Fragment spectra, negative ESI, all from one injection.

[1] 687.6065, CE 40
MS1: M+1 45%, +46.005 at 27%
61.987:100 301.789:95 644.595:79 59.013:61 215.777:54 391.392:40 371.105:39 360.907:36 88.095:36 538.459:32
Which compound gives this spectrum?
Likely inorganic or metal-containing ion. A better scan would help confirm this. tR 446 s.

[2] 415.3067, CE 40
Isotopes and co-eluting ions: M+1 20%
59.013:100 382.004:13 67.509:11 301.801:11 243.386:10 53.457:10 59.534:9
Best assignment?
Tentative composition C23H43O6-. A better scan would help confirm this. tR 450 s.

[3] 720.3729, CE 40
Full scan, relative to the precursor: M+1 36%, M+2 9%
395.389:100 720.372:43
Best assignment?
Tentative formulas, best first: C34H59NO13P- (score 0.48, explains 73%). tR 452 s.

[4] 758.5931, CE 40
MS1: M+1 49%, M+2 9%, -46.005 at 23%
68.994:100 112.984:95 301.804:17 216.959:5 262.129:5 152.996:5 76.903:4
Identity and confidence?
Tentative composition C44H81NNaO7-. This ion alone may not settle the call. tR 447 s.

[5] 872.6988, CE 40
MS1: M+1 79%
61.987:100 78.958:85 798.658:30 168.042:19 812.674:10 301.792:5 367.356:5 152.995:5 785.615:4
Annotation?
Tentative composition C49H96N2O8P-. What was isolated is the M+1 isotope of that ion. tR 444 s.

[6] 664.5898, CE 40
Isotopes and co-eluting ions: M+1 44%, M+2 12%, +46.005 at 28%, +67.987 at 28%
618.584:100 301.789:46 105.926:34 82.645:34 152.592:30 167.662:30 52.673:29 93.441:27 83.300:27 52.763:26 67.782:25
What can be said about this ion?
The ion is C41H78NO5-. Some main peaks are unassigned, so the spectrum may be mixed. tR 449 s.

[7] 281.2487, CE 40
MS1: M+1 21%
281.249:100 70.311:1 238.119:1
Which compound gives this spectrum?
Tentative composition C18H33O2-. A better scan would help confirm this. tR 445 s.

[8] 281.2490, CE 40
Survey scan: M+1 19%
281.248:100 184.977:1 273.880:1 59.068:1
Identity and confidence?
The ion is C18H33O2-. Possibly formed in the source. tR 450 s.

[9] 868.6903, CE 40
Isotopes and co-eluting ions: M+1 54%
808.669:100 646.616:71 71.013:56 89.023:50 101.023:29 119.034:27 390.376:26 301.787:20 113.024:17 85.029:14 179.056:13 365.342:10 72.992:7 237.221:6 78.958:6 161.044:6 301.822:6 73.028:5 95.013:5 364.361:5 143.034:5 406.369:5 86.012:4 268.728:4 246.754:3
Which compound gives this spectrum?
The ion is C50H94NO10-. tR 443 s.

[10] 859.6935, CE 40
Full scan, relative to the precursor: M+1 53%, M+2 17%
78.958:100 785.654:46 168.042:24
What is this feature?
The ion is C48H96N2O8P-. tR 448 s.

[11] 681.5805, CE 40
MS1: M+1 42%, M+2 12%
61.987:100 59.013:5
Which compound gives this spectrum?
Likely inorganic or metal-containing ion. tR 450 s.

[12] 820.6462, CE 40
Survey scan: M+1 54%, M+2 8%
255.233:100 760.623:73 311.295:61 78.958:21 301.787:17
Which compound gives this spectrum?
Tentative composition C45H91NO9P-. A better scan would help confirm this. tR 453 s.
Fragment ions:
78.958 O3P-
255.233 C16H31O2-
311.295 C20H39O2-
760.623 C43H87NO7P- (C2H4O2 lost)

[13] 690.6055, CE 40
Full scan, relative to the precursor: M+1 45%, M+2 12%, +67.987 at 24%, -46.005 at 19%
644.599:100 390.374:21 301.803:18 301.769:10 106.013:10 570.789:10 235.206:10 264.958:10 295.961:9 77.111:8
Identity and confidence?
The ion is C43H80NO5-. A better scan would help confirm this. tR 449 s.
Fragment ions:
235.206 C16H27O-
390.374 C26H48NO-
644.599 C42H78NO3- (CH2O2 lost)

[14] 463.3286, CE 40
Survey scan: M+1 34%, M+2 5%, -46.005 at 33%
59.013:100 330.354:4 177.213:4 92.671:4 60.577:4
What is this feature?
Tentative composition C24H47O8-. tR 449 s.

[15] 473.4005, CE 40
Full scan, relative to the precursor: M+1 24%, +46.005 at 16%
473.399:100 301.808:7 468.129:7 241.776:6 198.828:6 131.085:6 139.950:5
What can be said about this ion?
Tentative composition C31H53O3-. A better scan would help confirm this. tR 446 s.

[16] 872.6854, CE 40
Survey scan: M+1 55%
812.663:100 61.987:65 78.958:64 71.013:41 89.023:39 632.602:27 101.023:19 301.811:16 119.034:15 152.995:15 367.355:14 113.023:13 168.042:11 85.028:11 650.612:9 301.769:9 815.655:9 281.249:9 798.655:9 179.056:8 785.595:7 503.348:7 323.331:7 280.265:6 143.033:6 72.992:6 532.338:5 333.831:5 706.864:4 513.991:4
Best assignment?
The ion is C49H94NO11-. tR 451 s.

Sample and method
Species: Homo sapiens
MS platform: Thermo Q Exactive HF hybrid Orbitrap
Sample metadata: material: A549 cells; treatment: mock infection (DMEM only); strain: A549; time: 4 days
Study: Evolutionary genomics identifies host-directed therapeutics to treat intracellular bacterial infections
